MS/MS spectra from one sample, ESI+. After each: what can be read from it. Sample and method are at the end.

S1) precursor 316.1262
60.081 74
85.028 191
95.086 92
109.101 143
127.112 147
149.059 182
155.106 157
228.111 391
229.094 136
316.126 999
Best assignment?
Likely formula C14H19N3O4 ([M+Na]+, ion C14H19N3NaO4+). (p = 0.79). RT = 2.7 min.
Fragment ions: 316.126: C14H19N3NaO4+ precursor; 229.094: C11H14N2NaO2+; 228.111: C11H15N3NaO+; 155.106: C9H15O2+; 149.059: C9H9O2+; 127.112: C8H15O+; 109.101: C8H13+; 95.086: C7H11+; 85.028: C4H5O2+; 60.081: C3H10N+

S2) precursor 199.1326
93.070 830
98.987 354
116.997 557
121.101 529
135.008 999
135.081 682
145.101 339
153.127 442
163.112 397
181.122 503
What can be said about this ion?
Mass differences fit H2O to 181.122, 2 H2O to 163.112, CH2O2 to 153.127, 3 H2O to 145.101. By mass alone: 153.127 C10H17O+, 121.101 C9H13+, 93.070 C7H9+. RT = 2.7 min

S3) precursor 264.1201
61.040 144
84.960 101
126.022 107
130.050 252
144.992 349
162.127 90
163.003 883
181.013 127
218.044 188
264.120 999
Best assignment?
Tentative composition C12H19NNaO4+. Another ion of the same compound would help confirm this. Some main peaks are unassigned, so the spectrum may be mixed. RT = 2.8 min

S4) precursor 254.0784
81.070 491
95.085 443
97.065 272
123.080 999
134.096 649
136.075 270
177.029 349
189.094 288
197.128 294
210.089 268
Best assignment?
Tentative composition C13H13NNaO3+. (p = 0.59). RT = 2.8 min.
Fragment ions: 210.089: C12H13NNaO+; 136.075: C8H10NO+; 134.096: C9H12N+; 123.080: C8H11O+; 97.065: C6H9O+; 95.085: C7H11+; 81.070: C6H9+

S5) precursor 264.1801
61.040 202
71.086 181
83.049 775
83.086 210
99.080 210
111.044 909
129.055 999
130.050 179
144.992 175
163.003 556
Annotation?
Tentative composition C12H26NO5+. (p = 0.61). RT = 2.8 min.
Fragment ions: 129.055: C6H9O3+; 111.044: C6H7O2+; 99.080: C6H11O+; 83.086: C6H11+; 83.049: C5H7O+; 71.086: C5H11+

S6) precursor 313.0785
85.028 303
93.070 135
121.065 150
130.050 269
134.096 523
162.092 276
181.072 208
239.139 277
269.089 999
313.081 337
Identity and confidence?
Tentatively Malonyltryptophan, O=C(O)CC(=O)NC(Cc1c[nH]c2ccccc12)C(=O)O or a related isomer (C14H14N2O5, [M+Na]+). Another ion of the same compound would help confirm this. (p = 0.66). RT = 2.8 min.
Fragment ions: 313.081: C14H14N2NaO5+ precursor; 269.089: C13H14N2NaO3+; 162.092: C10H12NO+; 134.096: C9H12N+; 130.050: C5H8NO3+; 121.065: C8H9O+; 93.070: C7H9+; 85.028: C4H5O2+

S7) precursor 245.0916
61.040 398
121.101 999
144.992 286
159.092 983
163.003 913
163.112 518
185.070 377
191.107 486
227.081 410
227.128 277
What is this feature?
Tentative composition C13H13N2O3+. RT = 2.8 min

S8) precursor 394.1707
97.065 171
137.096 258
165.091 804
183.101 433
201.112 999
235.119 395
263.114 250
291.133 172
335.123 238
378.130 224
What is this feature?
Likely formula C16H24O10 ([M+NH4]+, ion C16H28NO10+). This scan alone may not settle the call. (p = 0.90). RT = 2.9 min.
Fragment ions: 263.114: C11H19O7+; 201.112: C10H17O4+; 183.101: C10H15O3+; 165.091: C10H13O2+; 137.096: C9H13O+; 97.065: C6H9O+

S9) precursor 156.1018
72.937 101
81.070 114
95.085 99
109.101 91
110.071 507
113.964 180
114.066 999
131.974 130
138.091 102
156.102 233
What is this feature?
The ion is C8H14NO2+. RT = 2.9 min

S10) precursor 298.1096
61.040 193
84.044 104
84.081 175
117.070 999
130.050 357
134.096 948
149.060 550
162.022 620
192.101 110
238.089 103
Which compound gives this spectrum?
Tentative composition C14H20NO4S+. This scan alone may not settle the call. (p = 0.57). RT = 2.9 min.
Fragment ions: 238.089: C12H16NO2S+; 192.101: C11H14NO2+; 162.022: C5H8NO3S+; 149.060: C9H9O2+; 134.096: C9H12N+; 130.050: C5H8NO3+; 117.070: C9H9+; 84.081: C5H10N+; 84.044: C4H6NO+
Ranked candidates for C14H19NO4S [M+H]+: 0.21 CC(=O)NC(CSC(CCO)c1ccccc1)C(=O)O; 0.79 not listed

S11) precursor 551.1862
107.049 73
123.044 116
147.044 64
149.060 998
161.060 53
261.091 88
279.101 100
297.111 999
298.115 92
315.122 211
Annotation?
Formula candidates: C25H31N2O12+ (100% of fragment height). If C25H31N2O12+: main product ions: 315.122 C18H19O5+, 297.111 C18H17O4+, 279.101 C18H15O3+, 261.091 C18H13O2+, 161.060 C10H9O2+, 149.060 C9H9O2+, 147.044 C9H7O2+, 123.044 C7H7O2+, 107.049 C7H7O+. RT = 2.9 min

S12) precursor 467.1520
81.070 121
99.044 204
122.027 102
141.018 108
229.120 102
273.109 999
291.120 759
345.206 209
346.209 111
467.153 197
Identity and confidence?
Tentative composition C20H28NaO11+. (p = 0.82). RT = 3.0 min.
Fragment ions: 467.153: C20H28NaO11+ precursor; 291.120: C14H20NaO5+; 273.109: C14H18NaO4+; 229.120: C13H18NaO2+; 141.018: C6H5O4+; 99.044: C5H7O2+; 81.070: C6H9+

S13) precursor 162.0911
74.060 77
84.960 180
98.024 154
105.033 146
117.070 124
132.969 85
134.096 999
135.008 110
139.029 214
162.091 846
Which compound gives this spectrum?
Likely formula C10H11NO ([M+H]+, ion C10H12NO+). (p = 0.82). RT = 3.0 min.
Fragment ions: 162.091: C10H12NO+ precursor; 134.096: C9H12N+; 117.070: C9H9+; 105.033: C7H5O+; 74.060: C3H8NO+

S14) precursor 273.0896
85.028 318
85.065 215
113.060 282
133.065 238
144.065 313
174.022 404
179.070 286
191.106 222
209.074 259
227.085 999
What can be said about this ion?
Likely formula C11H16N2O4S ([M+H]+, ion C11H17N2O4S+). (p = 0.78). RT = 3.0 min.
Fragment ions: 227.085: C10H15N2O2S+; 209.074: C10H13N2OS+; 179.070: C10H11O3+; 174.022: C6H8NO3S+; 144.065: C6H10NO3+; 133.065: C9H9O+; 113.060: C6H9O2+; 85.065: C5H9O+; 85.028: C4H5O2+

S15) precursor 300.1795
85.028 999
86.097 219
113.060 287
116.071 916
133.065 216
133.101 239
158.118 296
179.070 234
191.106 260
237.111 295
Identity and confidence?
Tentative composition C15H26NO5+. (p = 0.72). RT = 3.0 min.
Fragment ions: 237.111: C13H17O4+; 191.106: C12H15O2+; 158.118: C8H16NO2+; 133.101: C10H13+; 133.065: C9H9O+; 116.071: C5H10NO2+; 113.060: C6H9O2+; 86.097: C5H12N+; 85.028: C4H5O2+

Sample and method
Organism or sample type: Homo sapiens
Instrument: Q Exactive
Study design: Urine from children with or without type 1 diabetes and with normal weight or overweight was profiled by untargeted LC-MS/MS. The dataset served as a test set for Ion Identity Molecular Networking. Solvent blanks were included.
Material: urine
Method: C18 RP-UHPLC, positive mode, Q Exactive
Data set: IIN - Seed Urine Data
Tags: Urine, Diabetes, Human
